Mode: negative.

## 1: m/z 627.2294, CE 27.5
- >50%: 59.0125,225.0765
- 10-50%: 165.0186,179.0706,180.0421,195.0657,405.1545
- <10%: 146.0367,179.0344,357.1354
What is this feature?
Composition C29H39O15-; not identified further.
Assigned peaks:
- 405.1545: C21H25O8-
- 357.1354: C20H21O6-
- 225.0765: C11H13O5-
- 195.0657: C10H11O4-
- 180.0421: C9H8O4-•
- 179.0706: C10H11O3-
- 179.0344: C9H7O4-
- 165.0186: C8H5O4-

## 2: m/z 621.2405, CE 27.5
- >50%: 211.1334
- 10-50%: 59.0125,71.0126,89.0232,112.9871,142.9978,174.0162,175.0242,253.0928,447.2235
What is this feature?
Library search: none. Tentative formulas, best first: C28H37N4O12- (87% of fragment height).

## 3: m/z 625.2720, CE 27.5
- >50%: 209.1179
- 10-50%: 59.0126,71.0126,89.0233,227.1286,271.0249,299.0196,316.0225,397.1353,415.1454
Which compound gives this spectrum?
Ion formula probably C27H45O16-.
Assigned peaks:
- 415.1454: C15H27O13-
- 397.1353: C15H25O12-
- 316.0225: C15H8O8-•
- 227.1286: C12H19O4-
- 209.1179: C12H17O3-

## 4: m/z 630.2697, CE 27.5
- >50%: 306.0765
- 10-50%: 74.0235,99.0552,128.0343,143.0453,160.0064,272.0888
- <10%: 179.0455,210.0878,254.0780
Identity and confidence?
Likely formula C28H45N3O11S ([M-H]-, ion C28H44N3O11S-). Class: Carboxylic acids and derivatives.
Assigned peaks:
- 272.0888: C10H14N3O6-
- 254.0780: C10H12N3O5-
- 210.0878: C9H12N3O3-
- 179.0455: C8H7N2O3-

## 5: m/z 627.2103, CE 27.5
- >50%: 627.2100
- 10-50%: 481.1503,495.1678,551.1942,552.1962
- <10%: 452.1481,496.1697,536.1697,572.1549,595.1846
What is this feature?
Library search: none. No confident formula. Losses from the precursor: CH4O to 595.1846, C5H8O4 to 495.1678.

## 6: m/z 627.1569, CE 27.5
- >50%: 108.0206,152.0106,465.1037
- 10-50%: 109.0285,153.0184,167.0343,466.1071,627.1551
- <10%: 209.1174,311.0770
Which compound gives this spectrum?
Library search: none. No confident formula. Losses from the precursor: C6H10O5 to 465.1037. Fragments with one fitting formula: 108.0206 C4H2N3O-.

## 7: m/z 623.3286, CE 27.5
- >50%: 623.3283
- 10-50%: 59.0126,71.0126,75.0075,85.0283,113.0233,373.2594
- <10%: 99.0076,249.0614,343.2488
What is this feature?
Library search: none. Tentative formulas, best first: C30H47N4O10- (92% of fragment height).

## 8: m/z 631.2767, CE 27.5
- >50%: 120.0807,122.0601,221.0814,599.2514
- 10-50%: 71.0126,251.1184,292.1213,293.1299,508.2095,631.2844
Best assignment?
Likely formula C34H40N4O8 ([M-H]-, ion C34H39N4O8-). Class: Tetrapyrroles and derivatives.
Assigned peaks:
- 631.2844: precursor
- 599.2514: C33H35N4O7- (loss of CH4O)
- 508.2095: C27H30N3O7-
- 293.1299: C18H17N2O2-
- 292.1213: C18H16N2O2-•
- 251.1184: C16H15N2O-
- 221.0814: C12H13O4-
- 122.0601: C5H6N4-•
Structure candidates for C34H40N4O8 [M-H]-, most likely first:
- C=CC1=C(C)C(Cc2[nH]c(C3c4[nH]c(CC5NC(=O)C(C)=C5CCO)c(C)c4C(=O)C3C(=O)OC)c(CCC(=O)O)c2C)NC1=O, p=0.08
- C=CC1=C(C)C(C(O)c2[nH]c(C3c4[nH]c(CC5NC(=O)C(C)=C5CC)c(C)c4C(=O)C3C(=O)OC)c(CCC(=O)O)c2C)NC1=O (in silico), p=0.03
- none of these, p=0.89

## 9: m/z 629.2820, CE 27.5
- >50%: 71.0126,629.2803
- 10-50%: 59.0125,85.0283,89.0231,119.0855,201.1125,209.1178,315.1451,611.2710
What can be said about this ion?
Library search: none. Tentative formulas, best first: C31H41N4O10- (87% of fragment height). Losses from the precursor: H2O to 611.2710.

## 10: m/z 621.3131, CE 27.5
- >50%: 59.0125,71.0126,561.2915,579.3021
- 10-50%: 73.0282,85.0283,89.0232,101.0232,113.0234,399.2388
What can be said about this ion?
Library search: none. No confident formula. Losses from the precursor: C2H2O to 579.3021, C2H4O2 to 561.2915.

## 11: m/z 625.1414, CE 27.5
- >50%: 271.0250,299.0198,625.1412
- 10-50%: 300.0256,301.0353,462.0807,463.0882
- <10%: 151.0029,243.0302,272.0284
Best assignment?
[M-H]- of C27H30O17; a weak lead is q-Gal-glu, O=c1c(OC2OC(CO)C(O)C(O)C2O)c(-c2ccc(O)c(O)c2)oc2cc(OC3OC(CO)C(O)C(O)C3O)cc(O)c12 or something close to it. Class: Flavonoids.
Assigned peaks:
- 625.1412: precursor
- 463.0882: C21H19O12-
- 462.0807: C21H18O12-•
- 301.0353: C15H9O7-
- 243.0302: C13H7O5-
Structure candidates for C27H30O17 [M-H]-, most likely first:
- q-Gal-glu, O=c1c(OC2OC(CO)C(O)C(O)C2O)c(-c2ccc(O)c(O)c2)oc2cc(OC3OC(CO)C(O)C(O)C3O)cc(O)c12, p=0.65
- COC1OC(Oc2cc(O)c3c(=O)c(OC4OC(CO)C(O)C(O)C4O)c(-c4ccc(O)c(O)c4)oc3c2)C(O)C(O)C1O, p=0.04
- none of these, p=0.31

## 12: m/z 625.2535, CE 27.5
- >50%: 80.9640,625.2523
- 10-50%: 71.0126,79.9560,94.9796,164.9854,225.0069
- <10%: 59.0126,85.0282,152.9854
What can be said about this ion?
Likely formula C27H46O14S ([M-H]-, ion C27H45O14S-).

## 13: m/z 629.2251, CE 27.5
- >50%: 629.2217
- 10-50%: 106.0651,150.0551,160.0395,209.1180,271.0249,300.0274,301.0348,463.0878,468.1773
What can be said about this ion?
Ion formula probably C32H37O13-. The call may need more than this one scan.

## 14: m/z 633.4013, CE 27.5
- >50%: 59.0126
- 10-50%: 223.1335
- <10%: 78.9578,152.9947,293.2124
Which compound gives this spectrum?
Ion formula probably C36H57O9-.

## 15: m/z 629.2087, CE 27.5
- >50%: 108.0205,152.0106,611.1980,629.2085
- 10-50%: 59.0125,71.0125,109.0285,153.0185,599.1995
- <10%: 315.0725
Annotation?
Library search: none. No confident formula. Losses from the precursor: H2O to 611.1980, CH2O to 599.1995. Fragments with one fitting formula: 108.0205 C4H2N3O-.

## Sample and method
Species named by the depositors: Albizia julibrissin
MS platform: Q Exactive
Title: Reference metabolome of Albizia julibrissin, several tissues, redundant spectra removed
